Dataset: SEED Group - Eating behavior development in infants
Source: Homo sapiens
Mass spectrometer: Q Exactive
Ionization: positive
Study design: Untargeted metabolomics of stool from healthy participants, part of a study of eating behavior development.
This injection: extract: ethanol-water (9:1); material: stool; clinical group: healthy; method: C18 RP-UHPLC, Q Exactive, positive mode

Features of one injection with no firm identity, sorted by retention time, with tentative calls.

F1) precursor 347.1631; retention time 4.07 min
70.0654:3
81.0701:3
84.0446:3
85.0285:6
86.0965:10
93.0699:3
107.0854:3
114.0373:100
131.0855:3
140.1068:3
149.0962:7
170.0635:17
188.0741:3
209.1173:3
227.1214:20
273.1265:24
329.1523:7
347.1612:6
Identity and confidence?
Likely formula C15H26N2O5S ([M+H]+, ion C15H27N2O5S+). Estimated probability 0.74.
Peak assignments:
- 347.1612 C15H27N2O5S+ (precursor)
- 329.1523 C15H25N2O4S+
- 273.1265 C12H21N2O3S+
- 227.1214 C11H19N2OS+
- 170.0635 C8H12NOS+
- 149.0962 C10H13O+
- 114.0373 C5H8NS+
- 86.0965 C5H12N+
- 85.0285 C4H5O2+

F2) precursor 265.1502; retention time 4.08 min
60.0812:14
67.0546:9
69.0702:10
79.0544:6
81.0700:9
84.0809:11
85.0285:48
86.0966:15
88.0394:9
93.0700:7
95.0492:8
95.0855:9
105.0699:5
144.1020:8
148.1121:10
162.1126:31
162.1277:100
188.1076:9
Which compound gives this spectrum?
Low-mass fragments fit 162.1126 C7H16NO3+, 88.0394 C3H6NO2+, 86.0966 C5H12N+, 84.0809 C5H10N+, 60.0812 C3H10N+. Possible markers: 86.0966 (leucine or isoleucine immonium). Formula: undetermined. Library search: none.

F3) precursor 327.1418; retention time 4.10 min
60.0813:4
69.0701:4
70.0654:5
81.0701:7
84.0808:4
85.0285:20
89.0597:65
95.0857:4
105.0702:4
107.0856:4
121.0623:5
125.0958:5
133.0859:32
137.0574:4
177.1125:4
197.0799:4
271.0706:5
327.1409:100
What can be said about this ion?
Best ion formula, uncertain: C14H24NaO7+. Another ion of the same compound would help confirm this. Estimated probability 0.63.
Peak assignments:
- 327.1409 C14H24NaO7+ (precursor)
- 197.0799 C10H13O4+
- 177.1125 C8H17O4+
- 137.0574 C6H10NaO2+
- 125.0958 C8H13O+
- 121.0623 C6H10NaO+
- 107.0856 C8H11+
- 105.0702 C8H9+
- 95.0857 C7H11+
- 89.0597 C4H9O2+
- 85.0285 C4H5O2+
- 81.0701 C6H9+
- 69.0701 C5H9+

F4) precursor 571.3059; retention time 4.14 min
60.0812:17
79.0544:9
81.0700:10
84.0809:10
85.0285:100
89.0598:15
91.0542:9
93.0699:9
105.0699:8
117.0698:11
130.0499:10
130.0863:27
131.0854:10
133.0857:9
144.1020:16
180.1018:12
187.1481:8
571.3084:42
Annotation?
Low-mass fragments fit 144.1020 C7H14NO2+, 131.0854 C10H11+, 130.0863 C6H12NO2+, 130.0499 C5H8NO3+, 117.0698 C9H9+, 105.0699 C8H9+, 93.0699 C7H9+, 91.0542 C7H7+, 89.0598 C4H9O2+, 85.0285 C4H5O2+, 84.0809 C5H10N+, 81.0700 C6H9+, 79.0544 C6H7+, 60.0812 C3H10N+. Possible markers: 85.0285 (the acylcarnitine marker). Tentative formulas, best first: C24H47N2O13+ (100% of fragment height). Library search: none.

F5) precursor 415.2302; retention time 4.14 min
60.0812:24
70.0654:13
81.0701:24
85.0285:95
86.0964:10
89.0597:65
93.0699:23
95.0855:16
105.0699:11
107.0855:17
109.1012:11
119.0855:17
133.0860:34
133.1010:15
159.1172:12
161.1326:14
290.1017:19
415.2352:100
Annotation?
Low-mass fragments fit 161.1326 C12H17+, 159.1172 C12H15+, 119.0855 C9H11+, 109.1012 C8H13+, 107.0855 C8H11+, 105.0699 C8H9+, 95.0855 C7H11+, 93.0699 C7H9+, 89.0597 C4H9O2+, 86.0964 C5H12N+, 85.0285 C4H5O2+, 81.0701 C6H9+, 70.0654 C4H8N+, 60.0812 C3H10N+. Possible markers: 89.0597 (polyethylene glycol unit), 85.0285 (the acylcarnitine marker). Formula: undetermined. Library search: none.

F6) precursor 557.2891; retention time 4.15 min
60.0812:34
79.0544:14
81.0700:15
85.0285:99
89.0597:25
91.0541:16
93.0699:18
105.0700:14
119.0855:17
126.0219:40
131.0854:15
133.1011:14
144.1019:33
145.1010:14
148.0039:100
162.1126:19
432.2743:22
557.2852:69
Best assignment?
Low-mass fragments fit 162.1126 C7H16NO3+, 145.1010 C11H13+, 144.1019 C7H14NO2+, 131.0854 C10H11+, 119.0855 C9H11+, 105.0700 C8H9+, 93.0699 C7H9+, 91.0541 C7H7+, 89.0597 C4H9O2+, 85.0285 C4H5O2+, 81.0700 C6H9+, 79.0544 C6H7+, 60.0812 C3H10N+. Possible markers: 91.0541 (benzyl or tropylium), 89.0597 (polyethylene glycol unit), 85.0285 (the acylcarnitine marker). Formula: undetermined. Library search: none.

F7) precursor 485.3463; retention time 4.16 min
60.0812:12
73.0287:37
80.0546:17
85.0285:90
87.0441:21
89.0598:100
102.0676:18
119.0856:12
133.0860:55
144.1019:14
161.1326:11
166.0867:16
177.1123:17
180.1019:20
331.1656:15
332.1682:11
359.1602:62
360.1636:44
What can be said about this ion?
Best ion formula, uncertain: C27H49O7+. This spectrum alone may not be enough to confirm it. Estimated probability 0.54.
Peak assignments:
- 161.1326 C12H17+
- 119.0856 C9H11+
- 87.0441 C4H7O2+
- 85.0285 C4H5O2+
- 73.0287 C3H5O2+
Candidates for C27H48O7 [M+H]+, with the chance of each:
- CCCCCCCCCc1ccc(OCCOCCOCCOCCOCCOCCO)cc1, p=0.05
- CCCCCCC(C)(C)c1ccc(OCCOCCOCCOCCOCCOCCO)cc1, p=0.05
- none of these, p=0.90

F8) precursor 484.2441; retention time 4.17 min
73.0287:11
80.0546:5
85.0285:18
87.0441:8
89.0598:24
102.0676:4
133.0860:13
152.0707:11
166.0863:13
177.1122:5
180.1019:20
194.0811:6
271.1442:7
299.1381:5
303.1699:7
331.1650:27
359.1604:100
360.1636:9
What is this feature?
Likely formula C26H33N3O6 ([M+H]+, ion C26H34N3O6+). Estimated probability 0.90.
Peak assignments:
- 359.1604 C19H23N2O5+
- 331.1650 C18H23N2O4+
- 303.1699 C17H23N2O3+
- 299.1381 C17H19N2O3+
- 271.1442 C16H19N2O2+
- 194.0811 C10H12NO3+
- 180.1019 C10H14NO2+
- 166.0863 C9H12NO2+
- 152.0707 C8H10NO2+
- 87.0441 C4H7O2+
- 85.0285 C4H5O2+
- 73.0287 C3H5O2+
